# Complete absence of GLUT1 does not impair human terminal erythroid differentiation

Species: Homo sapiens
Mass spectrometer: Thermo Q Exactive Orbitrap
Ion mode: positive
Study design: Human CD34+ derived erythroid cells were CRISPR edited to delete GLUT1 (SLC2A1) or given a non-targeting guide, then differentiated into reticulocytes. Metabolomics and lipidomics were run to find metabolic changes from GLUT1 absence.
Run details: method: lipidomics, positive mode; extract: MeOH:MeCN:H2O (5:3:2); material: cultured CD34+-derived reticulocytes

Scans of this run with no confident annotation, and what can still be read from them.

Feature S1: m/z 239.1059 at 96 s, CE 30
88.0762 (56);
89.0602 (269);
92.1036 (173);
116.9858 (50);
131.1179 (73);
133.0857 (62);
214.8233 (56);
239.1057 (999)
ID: [M+H]+ of C8H18N2O4S; best candidate, uncertain: 4-(2-Hydroxyethyl)-1-piperazineethanesulfonic acid, O=S(=O)(O)CCN1CCN(CCO)CC1. This scan alone may not settle the call. (p = 0.51) The spectrum may be mixed.
Ranked candidates for C8H18N2O4S [M+H]+: 4-(2-Hydroxyethyl)-1-piperazineethanesulfonic acid, O=S(=O)(O)CCN1CCN(CCO)CC1, p=0.51; none of these, p=0.49
Annotated peaks: 239.1057: C8H19N2O4S+ precursor; 133.0857: C6H13O3+; 131.1179: C6H15N2O+; 89.0602: C4H9O2+; 88.0762: C4H10NO+

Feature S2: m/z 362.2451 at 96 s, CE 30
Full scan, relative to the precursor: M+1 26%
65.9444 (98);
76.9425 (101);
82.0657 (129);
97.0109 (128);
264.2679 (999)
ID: Composition C18H37NO4P+; not identified further.

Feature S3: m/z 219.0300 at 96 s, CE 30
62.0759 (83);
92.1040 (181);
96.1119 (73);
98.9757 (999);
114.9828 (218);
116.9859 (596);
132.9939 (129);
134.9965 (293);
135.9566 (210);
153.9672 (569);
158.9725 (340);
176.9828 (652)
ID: Reads as inorganic or metal-containing ion. (p = 0.80) The spectrum may be mixed.

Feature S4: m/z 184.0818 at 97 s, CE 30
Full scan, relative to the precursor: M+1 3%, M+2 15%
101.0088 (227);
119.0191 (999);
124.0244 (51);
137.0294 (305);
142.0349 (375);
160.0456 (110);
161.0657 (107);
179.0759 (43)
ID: Reads as magnesium adduct ion (MgC7H14NO3+). (p = 0.67)

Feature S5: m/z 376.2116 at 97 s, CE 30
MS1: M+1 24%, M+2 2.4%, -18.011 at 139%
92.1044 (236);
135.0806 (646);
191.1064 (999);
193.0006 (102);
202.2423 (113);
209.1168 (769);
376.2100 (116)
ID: Likely Bisphenol A (2,3-dihydroxypropyl) glycidyl ether, CC(C)(c1ccc(OCC(O)CO)cc1)c1ccc(OCC2CO2)cc1 (C21H26O5, [M+NH4]+). (p = 0.87).
Ranked candidates for C21H26O5 [M+NH4]+: Bisphenol A (2,3-dihydroxypropyl) glycidyl ether, CC(C)(c1ccc(OCC(O)CO)cc1)c1ccc(OCC2CO2)cc1, p=0.87; none of these, p=0.13
Annotated peaks: 376.2100: C21H30NO5+ precursor; 191.1064: C12H15O2+ from *C(C)(C)c1ccc(OCC2CO2)cc1; 135.0806: C9H11O+

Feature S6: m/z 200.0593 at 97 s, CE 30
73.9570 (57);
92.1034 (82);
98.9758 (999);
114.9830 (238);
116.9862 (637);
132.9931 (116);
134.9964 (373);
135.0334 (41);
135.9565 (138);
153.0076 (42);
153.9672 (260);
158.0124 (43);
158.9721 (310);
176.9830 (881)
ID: Reads as calcium adduct ion (CaC8H13N2Na+). (p = 0.72) The spectrum may be mixed.

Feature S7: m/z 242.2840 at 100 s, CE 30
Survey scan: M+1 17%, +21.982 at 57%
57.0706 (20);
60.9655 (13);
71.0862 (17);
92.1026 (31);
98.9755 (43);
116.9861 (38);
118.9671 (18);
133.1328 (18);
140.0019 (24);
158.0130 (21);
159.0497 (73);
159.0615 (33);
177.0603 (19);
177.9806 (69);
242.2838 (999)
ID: Composition C16H36N+; not identified further.

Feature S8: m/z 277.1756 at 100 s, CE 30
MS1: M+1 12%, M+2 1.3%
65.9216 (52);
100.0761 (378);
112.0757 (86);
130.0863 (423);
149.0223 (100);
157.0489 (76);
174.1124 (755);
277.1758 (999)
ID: Ion formula probably C12H25N2O5+. (p = 0.81).
Annotated peaks: 277.1758: C12H25N2O5+ precursor; 174.1124: C8H16NO3+; 130.0863: C6H12NO2+; 112.0757: C6H10NO+; 100.0761: C5H10NO+

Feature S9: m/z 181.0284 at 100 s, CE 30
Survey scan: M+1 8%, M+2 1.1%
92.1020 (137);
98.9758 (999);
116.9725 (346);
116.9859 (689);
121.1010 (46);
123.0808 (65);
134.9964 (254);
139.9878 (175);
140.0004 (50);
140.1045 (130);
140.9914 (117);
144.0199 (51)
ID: Reads as inorganic or metal-containing ion. (p = 0.80)

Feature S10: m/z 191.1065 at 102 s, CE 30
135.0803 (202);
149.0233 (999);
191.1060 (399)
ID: Composition C12H15O2+; not identified further. This ion alone may not settle the call. Much of the strong signal is not assigned to this ion. The spectrum may be mixed.

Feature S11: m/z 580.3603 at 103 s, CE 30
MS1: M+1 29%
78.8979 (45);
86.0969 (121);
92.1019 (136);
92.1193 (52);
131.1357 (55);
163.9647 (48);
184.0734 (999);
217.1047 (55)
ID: Ion formula probably C28H55NO9P+. This scan alone may not settle the call. (p = 0.78).
Annotated peaks: 184.0734: C5H15NO4P+; 86.0969: C5H12N+

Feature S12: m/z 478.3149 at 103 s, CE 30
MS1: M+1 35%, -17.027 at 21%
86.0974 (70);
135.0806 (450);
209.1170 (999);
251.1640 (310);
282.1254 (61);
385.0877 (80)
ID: [M+NH4]+ of C27H40O6; best candidate, uncertain: CC(C)OCC(O)COc1ccc(C(C)(C)c2ccc(OCC(O)COC(C)C)cc2)cc1. Class: Benzene and substituted derivatives. (p = 0.59).
Ranked candidates for C27H40O6 [M+NH4]+: CC(C)OCC(O)COc1ccc(C(C)(C)c2ccc(OCC(O)COC(C)C)cc2)cc1, p=0.59; none of these, p=0.41
Annotated peaks: 251.1640: C15H23O3+; 209.1170: C12H17O3+; 135.0806: C9H11O+

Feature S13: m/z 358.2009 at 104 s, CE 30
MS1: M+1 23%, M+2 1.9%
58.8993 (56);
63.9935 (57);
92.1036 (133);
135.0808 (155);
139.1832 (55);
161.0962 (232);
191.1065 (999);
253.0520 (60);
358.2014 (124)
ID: Likely Bisphenol A diglycidyl ether, CC(C)(c1ccc(OCC2CO2)cc1)c1ccc(OCC2CO2)cc1 (C21H24O4, [M+NH4]+). (p = 0.88).
Ranked candidates for C21H24O4 [M+NH4]+: Bisphenol A diglycidyl ether, CC(C)(c1ccc(OCC2CO2)cc1)c1ccc(OCC2CO2)cc1, p=0.88; none of these, p=0.12
Annotated peaks: 358.2014: C21H28NO4+ precursor; 191.1065: C12H15O2+ from *C(C)(C)c1ccc(OCC2CO2)cc1; 161.0962: C11H13O+; 135.0808: C9H11O+

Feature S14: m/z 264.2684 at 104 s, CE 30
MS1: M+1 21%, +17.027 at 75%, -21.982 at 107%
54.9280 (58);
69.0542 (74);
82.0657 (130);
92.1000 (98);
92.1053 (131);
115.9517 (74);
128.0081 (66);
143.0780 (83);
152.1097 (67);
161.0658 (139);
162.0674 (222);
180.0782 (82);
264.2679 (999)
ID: Composition C18H34N+; not identified further. This scan alone may not settle the call.

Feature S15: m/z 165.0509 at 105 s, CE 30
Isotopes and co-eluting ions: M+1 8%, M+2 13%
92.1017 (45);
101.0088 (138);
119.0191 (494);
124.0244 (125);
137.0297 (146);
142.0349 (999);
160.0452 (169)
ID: Reads as magnesium adduct ion (MgC6H9N2O2+). (p = 0.94)

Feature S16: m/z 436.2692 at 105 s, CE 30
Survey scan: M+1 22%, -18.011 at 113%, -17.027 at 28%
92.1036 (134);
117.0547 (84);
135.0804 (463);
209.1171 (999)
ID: Likely CC(C)OCC(O)COc1ccc(C(C)(C)c2ccc(OCC(O)CO)cc2)cc1 (C24H34O6, [M+NH4]+). (p = 0.78).
Ranked candidates for C24H34O6 [M+NH4]+: CC(C)OCC(O)COc1ccc(C(C)(C)c2ccc(OCC(O)CO)cc2)cc1, p=0.78; none of these, p=0.22
Annotated peaks: 209.1171: C12H17O3+; 135.0804: C9H11O+; 117.0547: C5H9O3+

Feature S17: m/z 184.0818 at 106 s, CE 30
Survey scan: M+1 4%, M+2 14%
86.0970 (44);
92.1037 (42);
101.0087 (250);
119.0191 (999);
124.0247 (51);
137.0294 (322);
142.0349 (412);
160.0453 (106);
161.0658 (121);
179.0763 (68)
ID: Reads as magnesium adduct ion (MgC7H14NO3+). (p = 0.67)

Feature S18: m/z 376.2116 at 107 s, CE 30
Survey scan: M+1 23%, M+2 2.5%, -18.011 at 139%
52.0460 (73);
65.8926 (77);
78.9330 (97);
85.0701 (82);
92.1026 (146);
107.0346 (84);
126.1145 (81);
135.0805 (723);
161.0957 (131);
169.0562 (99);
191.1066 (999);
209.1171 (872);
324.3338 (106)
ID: Likely Bisphenol A (2,3-dihydroxypropyl) glycidyl ether, CC(C)(c1ccc(OCC(O)CO)cc1)c1ccc(OCC2CO2)cc1 (C21H26O5, [M+NH4]+). (p = 0.86).
Ranked candidates for C21H26O5 [M+NH4]+: Bisphenol A (2,3-dihydroxypropyl) glycidyl ether, CC(C)(c1ccc(OCC(O)CO)cc1)c1ccc(OCC2CO2)cc1, p=0.86; none of these, p=0.14
Annotated peaks: 209.1171: C12H17O3+ from *C(C)(C)c1ccc(OCC(O)CO)cc1; 191.1066: C12H15O2+ from *C(C)(C)c1ccc(OCC2CO2)cc1; 161.0957: C11H13O+; 135.0805: C9H11O+; 107.0346: C3H7O4+

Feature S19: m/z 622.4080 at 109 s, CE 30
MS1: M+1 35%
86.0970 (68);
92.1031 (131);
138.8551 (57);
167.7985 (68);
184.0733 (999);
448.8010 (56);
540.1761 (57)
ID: Probably PC 23:1;O, C31H60NO9P, as [M+H]+. This scan alone may not settle the call. (p = 0.76).
Annotated peaks: 184.0733: C5H15NO4P+; 86.0970: C5H12N+
